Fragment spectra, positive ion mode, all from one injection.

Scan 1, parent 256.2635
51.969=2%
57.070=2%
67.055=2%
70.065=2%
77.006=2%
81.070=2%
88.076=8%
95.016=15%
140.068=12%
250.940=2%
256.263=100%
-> Ion C16H34NO+, likely [M+H]+ of C16H33NO; structure open. tR 5.4 min.

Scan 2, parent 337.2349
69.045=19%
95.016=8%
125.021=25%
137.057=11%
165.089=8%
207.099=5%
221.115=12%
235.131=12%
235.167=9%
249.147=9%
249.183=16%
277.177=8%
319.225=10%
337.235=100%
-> Losses from the precursor: H2O to 319.225. Fragments with one fitting formula: 69.045 C3H5N2+. No confident formula. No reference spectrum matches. tR 6.0 min.

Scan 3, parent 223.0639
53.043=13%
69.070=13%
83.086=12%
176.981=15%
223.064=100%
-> Ion formula probably C9H19S3+. tR 5.6 min.

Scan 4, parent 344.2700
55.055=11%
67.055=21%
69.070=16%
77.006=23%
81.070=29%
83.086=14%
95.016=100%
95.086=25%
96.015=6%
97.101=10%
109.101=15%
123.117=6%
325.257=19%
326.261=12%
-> Losses from the precursor: H2O to 326.261. Fragments with one fitting formula: 123.117 C9H15+, 109.101 C8H13+, 97.101 C7H13+, 95.086 C7H11+, 83.086 C6H11+, 81.070 C6H9+, 69.070 C5H9+, 67.055 C5H7+, 55.055 C4H7+. No confident formula. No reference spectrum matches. tR 5.8 min.

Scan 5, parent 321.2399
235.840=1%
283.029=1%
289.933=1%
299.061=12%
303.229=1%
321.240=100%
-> Ion formula probably C18H34NaO3+. tR 5.7 min.

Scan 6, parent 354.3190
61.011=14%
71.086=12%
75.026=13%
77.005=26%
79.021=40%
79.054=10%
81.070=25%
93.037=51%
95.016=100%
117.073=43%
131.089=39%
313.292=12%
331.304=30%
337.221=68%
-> Fragments with one fitting formula: 81.070 C6H9+, 79.054 C6H7+, 71.086 C5H11+. No confident formula. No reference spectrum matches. tR 5.3 min.

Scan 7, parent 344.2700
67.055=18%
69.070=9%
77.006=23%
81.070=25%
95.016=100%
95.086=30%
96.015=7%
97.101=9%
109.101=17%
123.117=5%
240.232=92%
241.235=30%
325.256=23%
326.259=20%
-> Losses from the precursor: H2O to 326.259. Fragments with one fitting formula: 123.117 C9H15+, 109.101 C8H13+, 97.101 C7H13+, 95.086 C7H11+, 81.070 C6H9+, 69.070 C5H9+, 67.055 C5H7+. No confident formula. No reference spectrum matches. tR 5.1 min.

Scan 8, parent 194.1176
57.070=5% = C4H9+
58.066=18% = C3H8N+
81.070=2%
95.049=2%
95.085=2% = C7H11+
109.101=2% = C8H13+
130.989=2%
135.044=55% = C8H7O2+
136.047=2%
137.059=3% = C8H9O2+
167.070=5%
171.014=13%
171.029=2%
194.117=100% = C11H16NO2+ (precursor)
-> Tentatively (4-carboxyphenyl)methyl-trimethylazanium, C[N+](C)(C)Cc1ccc(C(=O)O)cc1 (C11H16NO2, [M]+). tR 5.9 min.
Ranked candidates for C11H16NO2 [M]+: 54% (4-carboxyphenyl)methyl-trimethylazanium, C[N+](C)(C)Cc1ccc(C(=O)O)cc1 | 6% (3-carboxyphenyl)methyl-trimethylazanium, C[N+](C)(C)Cc1cccc(C(=O)O)c1 | 40% not listed

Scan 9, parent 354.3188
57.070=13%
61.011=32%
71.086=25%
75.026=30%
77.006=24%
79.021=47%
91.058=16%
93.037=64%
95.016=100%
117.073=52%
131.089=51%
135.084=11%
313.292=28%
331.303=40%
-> Fragments with one fitting formula: 71.086 C5H11+, 57.070 C4H9+. No confident formula. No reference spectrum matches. tR 5.8 min.

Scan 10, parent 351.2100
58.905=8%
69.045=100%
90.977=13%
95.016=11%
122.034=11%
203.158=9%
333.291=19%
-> Fragments with one fitting formula: 122.034 C5H4N3O+, 69.045 C3H5N2+. Candidate ion formulas, none certain: C19H31N2O2S+ 0.28. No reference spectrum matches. tR 6.1 min.

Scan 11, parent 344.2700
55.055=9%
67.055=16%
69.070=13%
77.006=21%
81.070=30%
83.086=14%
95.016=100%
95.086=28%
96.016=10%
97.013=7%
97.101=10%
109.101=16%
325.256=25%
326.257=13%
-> Fragments with one fitting formula: 109.101 C8H13+, 97.101 C7H13+, 95.086 C7H11+, 83.086 C6H11+, 81.070 C6H9+, 69.070 C5H9+, 67.055 C5H7+, 55.055 C4H7+. No confident formula. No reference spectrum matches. tR 5.5 min.

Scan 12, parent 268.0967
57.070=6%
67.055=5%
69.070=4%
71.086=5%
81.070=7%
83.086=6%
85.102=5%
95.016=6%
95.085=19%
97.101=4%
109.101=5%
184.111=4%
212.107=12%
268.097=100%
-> Composition C16H14NO3+; not identified further. tR 5.8 min.

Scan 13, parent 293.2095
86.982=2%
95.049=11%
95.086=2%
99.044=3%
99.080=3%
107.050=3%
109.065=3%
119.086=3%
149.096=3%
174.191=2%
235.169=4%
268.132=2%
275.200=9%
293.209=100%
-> Fragments with one fitting formula: 149.096 C10H13O+, 109.065 C7H9O+, 99.080 C6H11O+, 99.044 C5H7O2+, 95.086 C7H11+, 95.049 C6H7O+. No confident formula. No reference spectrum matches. tR 5.3 min.

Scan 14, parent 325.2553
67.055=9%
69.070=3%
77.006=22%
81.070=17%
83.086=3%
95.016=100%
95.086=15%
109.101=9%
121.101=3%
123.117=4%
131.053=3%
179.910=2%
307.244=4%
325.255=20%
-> Fragments with one fitting formula: 109.101 C8H13+, 95.086 C7H11+, 81.070 C6H9+, 67.055 C5H7+. No confident formula. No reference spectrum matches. tR 5.1 min.

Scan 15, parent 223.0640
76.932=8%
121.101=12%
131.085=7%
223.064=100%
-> Ion formula probably C9H19S3+. This scan alone may not settle the call. tR 5.8 min.

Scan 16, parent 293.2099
57.071=7% = C4H9+
81.070=9% = C6H9+
85.065=5% = C5H9O+
90.977=8%
95.050=20% = C6H7O+
95.086=8% = C7H11+
99.044=9% = C5H7O2+
135.117=6% = C10H15+
227.024=6%
233.190=8% = C16H25O+
235.171=6%
253.142=19%
275.201=11% = C18H27O2+
293.210=100% = C18H29O3+ (precursor)
-> Composition C18H29O3+; not identified further. This scan alone may not settle the call. tR 5.7 min.

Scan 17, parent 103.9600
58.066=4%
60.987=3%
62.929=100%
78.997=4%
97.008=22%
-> Likely inorganic or metal-containing ion. tR 5.9 min.

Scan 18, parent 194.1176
58.066=17% = C3H8N+
67.055=1%
81.070=2%
93.070=1%
95.086=2%
107.049=2%
121.101=1%
130.989=1%
135.044=54% = C8H7O2+
136.047=4%
136.087=1%
171.014=5%
178.098=1%
194.117=100% = C11H16NO2+ (precursor)
-> Tentatively (4-carboxyphenyl)methyl-trimethylazanium, C[N+](C)(C)Cc1ccc(C(=O)O)cc1 (C11H16NO2, [M]+). tR 5.2 min.
Ranked candidates for C11H16NO2 [M]+: 55% (4-carboxyphenyl)methyl-trimethylazanium, C[N+](C)(C)Cc1ccc(C(=O)O)cc1 | 6% (3-carboxyphenyl)methyl-trimethylazanium, C[N+](C)(C)Cc1cccc(C(=O)O)c1 | 39% not listed

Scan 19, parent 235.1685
57.068=6%
57.070=31% = C4H9+
69.070=9% = C5H9+
81.034=9% = C5H5O+
81.070=13% = C6H9+
95.049=100% = C6H7O+
235.169=53% = C15H23O2+ (precursor)
-> Ion formula probably C15H23O2+. tR 5.8 min.

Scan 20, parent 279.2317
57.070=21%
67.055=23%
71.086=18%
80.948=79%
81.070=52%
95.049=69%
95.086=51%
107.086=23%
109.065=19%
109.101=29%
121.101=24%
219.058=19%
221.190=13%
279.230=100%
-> Fragments with one fitting formula: 121.101 C9H13+, 109.101 C8H13+, 109.065 C7H9O+, 107.086 C8H11+, 95.086 C7H11+, 95.049 C6H7O+, 81.070 C6H9+, 71.086 C5H11+, 67.055 C5H7+, 57.070 C4H9+. No confident formula. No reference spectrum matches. tR 5.3 min.

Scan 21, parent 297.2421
67.055=36% = C5H7+
69.070=34% = C5H9+
71.086=38% = C5H11+
81.070=77% = C6H9+
95.016=33%
95.086=73% = C7H11+
97.065=29% = C6H9O+
99.081=31% = C6H11O+
109.101=57% = C8H13+
121.102=32% = C9H13+
147.117=29% = C11H15+
279.232=100% = C18H31O2+
283.032=36%
297.243=46% = C18H33O3+ (precursor)
-> A weak lead: FA 18:1;O2, C18H34O4, [M+H-H2O]+. tR 5.7 min.

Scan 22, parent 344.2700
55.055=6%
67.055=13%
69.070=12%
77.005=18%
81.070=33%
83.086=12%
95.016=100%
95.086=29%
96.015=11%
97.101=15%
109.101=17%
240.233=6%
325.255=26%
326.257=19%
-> Fragments with one fitting formula: 109.101 C8H13+, 97.101 C7H13+, 95.086 C7H11+, 83.086 C6H11+, 81.070 C6H9+, 69.070 C5H9+, 67.055 C5H7+, 55.055 C4H7+. No confident formula. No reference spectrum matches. tR 5.3 min.

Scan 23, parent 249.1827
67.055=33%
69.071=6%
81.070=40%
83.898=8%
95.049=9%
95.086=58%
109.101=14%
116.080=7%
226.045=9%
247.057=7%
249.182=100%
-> Fragments with one fitting formula: 109.101 C8H13+, 95.086 C7H11+, 81.070 C6H9+, 69.071 C5H9+, 67.055 C5H7+. Candidate ion formulas, none certain: C14H26NaO2+ 0.15. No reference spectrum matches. tR 5.8 min.

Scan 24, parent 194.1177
57.070=5% = C4H9+
58.066=18% = C3H8N+
81.070=2%
84.960=2%
95.049=4% = C6H7O+
95.085=4% = C7H11+
107.049=2%
133.102=1%
135.044=60% = C8H7O2+
136.047=4%
137.060=2%
167.071=2%
171.014=9%
194.117=100% = C11H16NO2+ (precursor)
-> Tentatively (4-carboxyphenyl)methyl-trimethylazanium, C[N+](C)(C)Cc1ccc(C(=O)O)cc1 (C11H16NO2, [M]+). tR 6.0 min.
Ranked candidates for C11H16NO2 [M]+: 55% (4-carboxyphenyl)methyl-trimethylazanium, C[N+](C)(C)Cc1ccc(C(=O)O)cc1 | 6% (3-carboxyphenyl)methyl-trimethylazanium, C[N+](C)(C)Cc1cccc(C(=O)O)c1 | 39% not listed

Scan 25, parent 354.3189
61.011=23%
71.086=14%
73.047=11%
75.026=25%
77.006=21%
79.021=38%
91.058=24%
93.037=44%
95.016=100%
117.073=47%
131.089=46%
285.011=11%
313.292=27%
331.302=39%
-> Fragments with one fitting formula: 71.086 C5H11+. No confident formula. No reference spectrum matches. tR 6.0 min.

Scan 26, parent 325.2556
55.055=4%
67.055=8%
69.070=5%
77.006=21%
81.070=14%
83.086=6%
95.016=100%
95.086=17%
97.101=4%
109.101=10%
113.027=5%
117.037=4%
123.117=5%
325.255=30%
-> Fragments with one fitting formula: 109.101 C8H13+, 95.086 C7H11+, 83.086 C6H11+, 81.070 C6H9+, 67.055 C5H7+. No confident formula. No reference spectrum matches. tR 5.8 min.

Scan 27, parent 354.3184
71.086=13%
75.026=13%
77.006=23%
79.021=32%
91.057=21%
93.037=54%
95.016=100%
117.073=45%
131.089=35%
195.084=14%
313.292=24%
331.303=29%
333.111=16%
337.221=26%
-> Fragments with one fitting formula: 71.086 C5H11+. No confident formula. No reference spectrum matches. tR 5.5 min.

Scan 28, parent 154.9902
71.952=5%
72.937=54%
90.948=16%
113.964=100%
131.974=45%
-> Likely inorganic or metal-containing ion. tR 5.6 min.

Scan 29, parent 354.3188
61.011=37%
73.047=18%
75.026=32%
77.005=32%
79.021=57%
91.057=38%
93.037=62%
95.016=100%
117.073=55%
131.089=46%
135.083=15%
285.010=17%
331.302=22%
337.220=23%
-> No confident formula. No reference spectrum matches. tR 5.7 min.

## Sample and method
Sample origin: Rattus
MS platform: Q Exactive
Study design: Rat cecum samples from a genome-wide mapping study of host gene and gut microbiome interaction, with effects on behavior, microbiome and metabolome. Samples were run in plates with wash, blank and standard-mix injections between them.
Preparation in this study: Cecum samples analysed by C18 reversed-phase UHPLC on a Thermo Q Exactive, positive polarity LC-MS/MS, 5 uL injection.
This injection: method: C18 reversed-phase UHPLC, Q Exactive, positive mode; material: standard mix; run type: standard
Study: SEED - Rat Cecum
